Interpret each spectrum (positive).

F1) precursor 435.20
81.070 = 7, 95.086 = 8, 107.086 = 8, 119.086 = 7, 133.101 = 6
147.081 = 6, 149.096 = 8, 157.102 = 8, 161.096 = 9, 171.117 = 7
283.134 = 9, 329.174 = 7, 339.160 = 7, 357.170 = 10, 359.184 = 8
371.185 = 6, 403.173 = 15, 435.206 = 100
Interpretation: Fragments with one fitting formula: 149.096 C10H13O+, 119.086 C9H11+, 107.086 C8H11+, 95.086 C7H11+, 81.070 C6H9+. Retention 8.6 min.

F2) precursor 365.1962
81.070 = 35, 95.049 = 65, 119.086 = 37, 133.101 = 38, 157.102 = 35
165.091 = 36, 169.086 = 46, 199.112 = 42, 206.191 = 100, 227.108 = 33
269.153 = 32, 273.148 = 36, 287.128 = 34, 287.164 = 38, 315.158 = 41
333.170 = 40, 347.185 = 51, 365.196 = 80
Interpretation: Fragments with one fitting formula: 119.086 C9H11+, 95.049 C6H7O+, 81.070 C6H9+. Retention 8.7 min.

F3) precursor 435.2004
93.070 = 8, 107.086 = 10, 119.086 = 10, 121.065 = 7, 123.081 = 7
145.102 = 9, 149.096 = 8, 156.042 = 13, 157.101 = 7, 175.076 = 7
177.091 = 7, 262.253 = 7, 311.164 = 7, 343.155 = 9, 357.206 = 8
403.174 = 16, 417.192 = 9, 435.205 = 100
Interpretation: Fragments with one fitting formula: 149.096 C10H13O+, 123.081 C8H11O+, 121.065 C8H9O+, 119.086 C9H11+, 107.086 C8H11+, 93.070 C7H9+. Retention 8.7 min.

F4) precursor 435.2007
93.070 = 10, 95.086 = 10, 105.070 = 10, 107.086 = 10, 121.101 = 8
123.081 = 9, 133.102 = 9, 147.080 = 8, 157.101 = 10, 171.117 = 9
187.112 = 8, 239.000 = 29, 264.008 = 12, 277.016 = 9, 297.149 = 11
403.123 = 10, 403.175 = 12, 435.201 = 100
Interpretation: Fragments with one fitting formula: 123.081 C8H11O+, 121.101 C9H13+, 107.086 C8H11+, 105.070 C8H9+, 95.086 C7H11+, 93.070 C7H9+. Retention 8.9 min.

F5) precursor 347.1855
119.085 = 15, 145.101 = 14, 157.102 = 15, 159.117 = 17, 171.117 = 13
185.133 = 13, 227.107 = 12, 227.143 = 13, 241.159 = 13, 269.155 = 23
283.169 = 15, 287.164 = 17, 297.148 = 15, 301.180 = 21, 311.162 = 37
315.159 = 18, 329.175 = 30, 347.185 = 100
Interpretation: Fragments with one fitting formula: 159.117 C12H15+, 119.085 C9H11+. Retention 9.0 min.

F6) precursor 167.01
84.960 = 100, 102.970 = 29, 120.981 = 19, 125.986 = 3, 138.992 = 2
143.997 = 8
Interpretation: Reads as calcium adduct ion (CaC3H8N2O2Na+). Retention 9.0 min.

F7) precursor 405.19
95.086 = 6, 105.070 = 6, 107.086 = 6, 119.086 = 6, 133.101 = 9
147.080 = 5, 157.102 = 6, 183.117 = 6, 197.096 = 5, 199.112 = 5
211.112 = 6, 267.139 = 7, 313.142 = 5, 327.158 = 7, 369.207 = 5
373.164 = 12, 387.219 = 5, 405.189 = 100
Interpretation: Fragments with one fitting formula: 119.086 C9H11+, 107.086 C8H11+, 105.070 C8H9+, 95.086 C7H11+. Retention 9.1 min.

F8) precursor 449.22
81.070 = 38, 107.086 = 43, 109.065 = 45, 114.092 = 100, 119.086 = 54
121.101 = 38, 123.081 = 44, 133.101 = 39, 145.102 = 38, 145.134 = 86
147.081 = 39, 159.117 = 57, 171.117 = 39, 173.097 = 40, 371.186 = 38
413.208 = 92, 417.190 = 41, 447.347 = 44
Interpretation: Fragments with one fitting formula: 159.117 C12H15+, 145.134 C7H17N2O+, 123.081 C8H11O+, 121.101 C9H13+, 119.086 C9H11+, 114.092 C6H12NO+, 109.065 C7H9O+, 107.086 C8H11+, 81.070 C6H9+. Retention 9.2 min.

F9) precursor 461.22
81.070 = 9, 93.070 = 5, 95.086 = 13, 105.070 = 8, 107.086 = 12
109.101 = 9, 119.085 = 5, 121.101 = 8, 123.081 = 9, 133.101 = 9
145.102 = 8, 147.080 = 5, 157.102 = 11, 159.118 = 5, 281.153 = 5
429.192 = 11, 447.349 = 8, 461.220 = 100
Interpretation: Fragments with one fitting formula: 159.118 C12H15+, 123.081 C8H11O+, 121.101 C9H13+, 119.085 C9H11+, 109.101 C8H13+, 107.086 C8H11+, 105.070 C8H9+, 95.086 C7H11+, 93.070 C7H9+, 81.070 C6H9+. Retention 9.2 min.

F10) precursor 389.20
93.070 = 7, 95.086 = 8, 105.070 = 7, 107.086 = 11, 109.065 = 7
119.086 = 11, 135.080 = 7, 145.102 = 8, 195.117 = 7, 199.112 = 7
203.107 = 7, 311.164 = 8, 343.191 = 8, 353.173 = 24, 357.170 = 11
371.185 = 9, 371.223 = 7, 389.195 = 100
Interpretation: Fragments with one fitting formula: 135.080 C9H11O+, 119.086 C9H11+, 109.065 C7H9O+, 107.086 C8H11+, 105.070 C8H9+, 95.086 C7H11+, 93.070 C7H9+. Retention 9.3 min.

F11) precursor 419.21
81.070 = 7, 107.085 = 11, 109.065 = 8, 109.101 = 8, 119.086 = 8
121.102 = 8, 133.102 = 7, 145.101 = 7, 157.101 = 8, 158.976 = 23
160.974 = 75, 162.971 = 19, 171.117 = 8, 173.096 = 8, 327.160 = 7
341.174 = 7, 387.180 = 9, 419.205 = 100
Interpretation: Fragments with one fitting formula: 121.102 C9H13+, 119.086 C9H11+, 109.101 C8H13+, 109.065 C7H9O+, 107.085 C8H11+, 81.070 C6H9+. Retention 9.4 min.

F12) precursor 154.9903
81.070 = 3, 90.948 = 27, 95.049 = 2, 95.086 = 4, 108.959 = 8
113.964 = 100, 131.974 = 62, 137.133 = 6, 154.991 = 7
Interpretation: Reads as iron adduct ion (FeC4H7N2O+). Retention 9.5 min.

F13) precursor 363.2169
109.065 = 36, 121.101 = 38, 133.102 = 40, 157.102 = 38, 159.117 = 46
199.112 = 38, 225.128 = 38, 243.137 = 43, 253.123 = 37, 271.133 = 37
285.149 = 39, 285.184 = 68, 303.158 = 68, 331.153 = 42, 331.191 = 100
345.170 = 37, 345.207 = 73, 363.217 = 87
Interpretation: Fragments with one fitting formula: 159.117 C12H15+, 121.101 C9H13+, 109.065 C7H9O+. Retention 9.6 min.

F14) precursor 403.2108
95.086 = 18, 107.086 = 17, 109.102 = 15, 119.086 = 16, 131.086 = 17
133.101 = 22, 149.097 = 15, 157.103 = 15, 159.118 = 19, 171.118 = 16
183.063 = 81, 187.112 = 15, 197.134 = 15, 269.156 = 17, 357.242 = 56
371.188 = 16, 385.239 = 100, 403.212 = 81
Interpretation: Fragments with one fitting formula: 159.118 C12H15+, 149.097 C10H13O+, 131.086 C10H11+, 119.086 C9H11+, 109.102 C8H13+, 107.086 C8H11+, 95.086 C7H11+. Retention 9.6 min.

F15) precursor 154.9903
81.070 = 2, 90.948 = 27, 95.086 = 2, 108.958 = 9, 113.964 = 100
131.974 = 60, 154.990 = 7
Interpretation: Reads as iron adduct ion (FeC4H7N2O+). Retention 9.6 min.

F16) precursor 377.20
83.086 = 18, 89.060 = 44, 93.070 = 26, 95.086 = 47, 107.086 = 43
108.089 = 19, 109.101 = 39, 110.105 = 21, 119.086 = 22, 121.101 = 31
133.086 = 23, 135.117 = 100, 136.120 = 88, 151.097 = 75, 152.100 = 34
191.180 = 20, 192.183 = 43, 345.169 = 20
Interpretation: Fragments with one fitting formula: 151.097 C6H15O4+, 135.117 C10H15+, 121.101 C9H13+, 119.086 C9H11+, 109.101 C8H13+, 107.086 C8H11+, 95.086 C7H11+, 93.070 C7H9+, 89.060 C4H9O2+, 83.086 C6H11+. Retention 9.7 min.

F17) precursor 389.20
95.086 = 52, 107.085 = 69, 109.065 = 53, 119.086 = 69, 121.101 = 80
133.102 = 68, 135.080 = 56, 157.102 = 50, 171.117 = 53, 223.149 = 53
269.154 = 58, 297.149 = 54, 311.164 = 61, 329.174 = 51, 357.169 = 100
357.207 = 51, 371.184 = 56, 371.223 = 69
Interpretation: Reads as calcium adduct ion (CaC18H36NO3Cl+). Retention 9.7 min.

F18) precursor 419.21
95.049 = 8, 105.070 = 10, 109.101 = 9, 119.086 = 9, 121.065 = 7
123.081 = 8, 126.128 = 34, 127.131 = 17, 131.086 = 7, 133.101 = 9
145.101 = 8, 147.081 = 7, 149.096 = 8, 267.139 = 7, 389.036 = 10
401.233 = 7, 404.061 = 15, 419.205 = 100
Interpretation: Fragments with one fitting formula: 149.096 C10H13O+, 131.086 C10H11+, 126.128 C8H16N+, 123.081 C8H11O+, 121.065 C8H9O+, 119.086 C9H11+, 109.101 C8H13+, 105.070 C8H9+, 95.049 C6H7O+. Retention 9.7 min.

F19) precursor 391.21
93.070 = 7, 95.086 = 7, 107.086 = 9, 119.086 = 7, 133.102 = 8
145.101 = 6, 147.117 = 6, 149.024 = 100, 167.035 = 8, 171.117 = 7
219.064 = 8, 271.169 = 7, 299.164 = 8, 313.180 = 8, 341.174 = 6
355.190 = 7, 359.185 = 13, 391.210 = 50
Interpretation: Fragments with one fitting formula: 147.117 C11H15+, 119.086 C9H11+, 107.086 C8H11+, 95.086 C7H11+, 93.070 C7H9+. Retention 9.8 min.

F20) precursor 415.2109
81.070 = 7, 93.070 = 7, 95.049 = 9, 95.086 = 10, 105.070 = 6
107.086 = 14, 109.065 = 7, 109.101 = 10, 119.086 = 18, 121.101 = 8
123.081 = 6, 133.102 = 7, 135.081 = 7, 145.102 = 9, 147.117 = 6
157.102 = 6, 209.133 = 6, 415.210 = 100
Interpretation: Fragments with one fitting formula: 147.117 C11H15+, 135.081 C9H11O+, 123.081 C8H11O+, 121.101 C9H13+, 119.086 C9H11+, 109.101 C8H13+, 109.065 C7H9O+, 107.086 C8H11+, 105.070 C8H9+, 95.086 C7H11+, 95.049 C6H7O+, 93.070 C7H9+, 81.070 C6H9+. Retention 9.8 min.

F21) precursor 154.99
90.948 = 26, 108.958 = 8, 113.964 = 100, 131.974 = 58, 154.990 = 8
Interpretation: Reads as iron adduct ion (FeC4H7N2O+). Retention 9.9 min.

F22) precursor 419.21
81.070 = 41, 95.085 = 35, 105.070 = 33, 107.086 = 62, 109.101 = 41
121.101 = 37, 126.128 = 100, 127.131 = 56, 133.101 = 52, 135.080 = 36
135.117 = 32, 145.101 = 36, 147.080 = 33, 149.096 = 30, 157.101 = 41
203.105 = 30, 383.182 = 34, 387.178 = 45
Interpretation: Fragments with one fitting formula: 135.117 C10H15+, 126.128 C8H16N+, 121.101 C9H13+, 109.101 C8H13+, 107.086 C8H11+, 105.070 C8H9+, 95.085 C7H11+, 81.070 C6H9+. Retention 9.9 min.

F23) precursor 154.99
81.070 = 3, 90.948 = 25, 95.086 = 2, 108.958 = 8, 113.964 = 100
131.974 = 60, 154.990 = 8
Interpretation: Reads as iron adduct ion (FeC4H7N2O+). Retention 10.0 min.

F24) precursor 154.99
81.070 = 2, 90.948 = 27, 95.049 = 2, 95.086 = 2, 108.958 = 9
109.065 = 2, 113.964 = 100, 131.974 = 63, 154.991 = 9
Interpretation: Reads as iron adduct ion (FeC4H7N2O+). Retention 10.1 min.

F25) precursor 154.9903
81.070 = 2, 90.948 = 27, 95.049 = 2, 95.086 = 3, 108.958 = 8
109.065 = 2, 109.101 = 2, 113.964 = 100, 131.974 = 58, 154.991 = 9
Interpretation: Reads as iron adduct ion (FeC4H7N2O+). Retention 10.2 min.

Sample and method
Source given for the study: environmental samples
Mass spectrometer: Q Exactive
Material: seawater dissolved organic matter
Latitude and longitude as deposited: 34.85 N, 121.49 W
Method: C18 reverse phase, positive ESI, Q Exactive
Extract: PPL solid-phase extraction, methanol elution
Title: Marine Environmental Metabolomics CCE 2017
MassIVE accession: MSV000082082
